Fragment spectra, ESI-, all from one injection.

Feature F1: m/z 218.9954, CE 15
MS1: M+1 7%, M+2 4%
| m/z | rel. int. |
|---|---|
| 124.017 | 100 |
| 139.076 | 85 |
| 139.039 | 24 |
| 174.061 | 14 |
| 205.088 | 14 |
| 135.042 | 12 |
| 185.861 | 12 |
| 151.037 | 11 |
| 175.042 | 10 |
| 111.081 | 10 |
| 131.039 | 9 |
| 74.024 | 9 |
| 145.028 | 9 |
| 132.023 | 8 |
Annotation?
Composition C7H7O6S-; not identified further. A better scan would help confirm this. Some main peaks are unassigned, so the spectrum may be mixed. It comes off at 2.5 min.

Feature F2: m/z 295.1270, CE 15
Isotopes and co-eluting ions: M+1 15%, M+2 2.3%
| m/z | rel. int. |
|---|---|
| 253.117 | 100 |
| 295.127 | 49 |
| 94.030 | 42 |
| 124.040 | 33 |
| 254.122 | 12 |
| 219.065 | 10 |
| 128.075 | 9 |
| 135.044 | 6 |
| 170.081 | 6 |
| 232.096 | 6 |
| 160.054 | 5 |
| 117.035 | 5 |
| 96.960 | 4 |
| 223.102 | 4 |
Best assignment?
Composition C14H19N2O5-; not identified further. A better scan would help confirm this. It comes off at 2.5 min.

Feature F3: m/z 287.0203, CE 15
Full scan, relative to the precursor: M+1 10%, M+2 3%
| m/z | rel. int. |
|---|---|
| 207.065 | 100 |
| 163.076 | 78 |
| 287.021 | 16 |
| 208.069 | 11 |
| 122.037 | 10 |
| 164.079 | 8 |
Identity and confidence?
Likely formula C11H12O7S ([M-H]-, ion C11H11O7S-). Estimated probability 0.84. It comes off at 2.6 min.
Structure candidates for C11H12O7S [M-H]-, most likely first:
- O=C1CCC(Cc2ccc(O)c(OS(=O)(=O)O)c2)O1, p=6%
- O=C1CCC(Cc2ccc(OS(=O)(=O)O)c(O)c2)O1, p=5%
- not listed, p=89%
Peak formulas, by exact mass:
- 163.076 C10H11O2-
- 207.065 C11H11O4-
- 287.021 C11H11O7S- precursor

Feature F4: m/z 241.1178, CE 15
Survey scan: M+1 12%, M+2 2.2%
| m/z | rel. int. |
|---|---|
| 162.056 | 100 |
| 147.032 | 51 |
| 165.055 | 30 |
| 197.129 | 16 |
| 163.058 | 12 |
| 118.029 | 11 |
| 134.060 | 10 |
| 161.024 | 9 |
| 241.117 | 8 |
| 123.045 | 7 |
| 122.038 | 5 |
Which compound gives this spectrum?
Likely formula C11H18N2O4 ([M-H]-, ion C11H17N2O4-). Likely class: Carboxylic acids and derivatives. A better scan would help confirm this. Estimated probability 0.88. It comes off at 2.6 min.
Structure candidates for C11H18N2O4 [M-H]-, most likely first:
- CCC=CCC(=O)NC(CCC(N)=O)C(=O)O (in silico), p=10%
- not listed, p=90%
Peak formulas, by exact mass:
- 118.029 C7H4NO-
- 123.045 C7H7O2-
- 134.060 C8H8NO-
- 162.056 C9H8NO2-
- 165.055 C9H9O3-
- 197.129 C10H17N2O2-
- 241.117 C11H17N2O4- precursor

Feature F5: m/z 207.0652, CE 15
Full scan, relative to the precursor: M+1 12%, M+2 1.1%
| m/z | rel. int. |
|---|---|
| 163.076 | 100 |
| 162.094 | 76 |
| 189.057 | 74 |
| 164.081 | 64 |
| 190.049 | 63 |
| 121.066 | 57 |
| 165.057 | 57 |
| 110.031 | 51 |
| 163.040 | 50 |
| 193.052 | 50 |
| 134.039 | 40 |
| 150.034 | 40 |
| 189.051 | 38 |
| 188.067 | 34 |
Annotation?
Ion formula probably C11H11O4-. Possibly formed in the source. It comes off at 2.6 min.

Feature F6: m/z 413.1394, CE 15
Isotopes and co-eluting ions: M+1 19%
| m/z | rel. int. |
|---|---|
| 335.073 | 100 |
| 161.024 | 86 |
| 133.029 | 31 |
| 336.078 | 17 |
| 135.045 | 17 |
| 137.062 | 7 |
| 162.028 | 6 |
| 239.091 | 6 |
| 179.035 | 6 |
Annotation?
Formula candidates: C18H25N2O7S- (95% of fragment height). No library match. It comes off at 2.6 min.

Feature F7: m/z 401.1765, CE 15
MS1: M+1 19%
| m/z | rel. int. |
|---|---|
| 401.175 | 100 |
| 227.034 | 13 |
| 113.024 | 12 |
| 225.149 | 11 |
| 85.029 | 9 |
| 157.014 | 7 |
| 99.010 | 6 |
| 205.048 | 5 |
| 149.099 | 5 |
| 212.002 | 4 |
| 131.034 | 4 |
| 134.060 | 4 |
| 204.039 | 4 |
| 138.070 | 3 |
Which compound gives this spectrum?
No confident formula. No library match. It comes off at 2.7 min.

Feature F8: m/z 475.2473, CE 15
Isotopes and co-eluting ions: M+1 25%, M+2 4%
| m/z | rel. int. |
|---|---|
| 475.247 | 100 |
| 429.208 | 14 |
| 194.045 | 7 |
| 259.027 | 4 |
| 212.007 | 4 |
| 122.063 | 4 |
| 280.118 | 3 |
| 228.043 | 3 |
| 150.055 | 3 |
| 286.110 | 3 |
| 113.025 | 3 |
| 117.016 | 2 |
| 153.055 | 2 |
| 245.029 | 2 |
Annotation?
Losses from the precursor: C2H6O to 429.208. No confident formula. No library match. It comes off at 2.7 min.

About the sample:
MS platform: Waters SYNAPT G2-S
